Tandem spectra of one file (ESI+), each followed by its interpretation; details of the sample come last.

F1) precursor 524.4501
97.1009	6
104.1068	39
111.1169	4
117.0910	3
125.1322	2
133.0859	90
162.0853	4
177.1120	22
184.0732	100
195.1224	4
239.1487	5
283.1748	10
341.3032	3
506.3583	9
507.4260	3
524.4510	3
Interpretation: Low-mass fragments fit 133.0859 C6H13O3+, 104.1068 C5H14NO+, 97.1009 C7H13+. Often a marker: 133.0859 (polyethylene glycol unit), 104.1068 (choline); isomers are possible. RT 10.8 min.

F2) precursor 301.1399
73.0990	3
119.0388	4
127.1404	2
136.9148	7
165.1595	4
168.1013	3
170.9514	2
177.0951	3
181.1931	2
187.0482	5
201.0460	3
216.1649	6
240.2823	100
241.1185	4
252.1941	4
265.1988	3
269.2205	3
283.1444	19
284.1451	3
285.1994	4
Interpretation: Ion formula probably C16H22NaO4+. This scan alone may not settle the call. RT 11.0 min.

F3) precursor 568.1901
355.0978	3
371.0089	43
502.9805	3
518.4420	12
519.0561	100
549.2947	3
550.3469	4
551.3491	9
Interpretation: Likely siloxane background ion. This scan alone may not settle the call. Confidence 0.93. RT 11.0 min.

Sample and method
Mass spectrometer: LTQ Velos ETD
Sample: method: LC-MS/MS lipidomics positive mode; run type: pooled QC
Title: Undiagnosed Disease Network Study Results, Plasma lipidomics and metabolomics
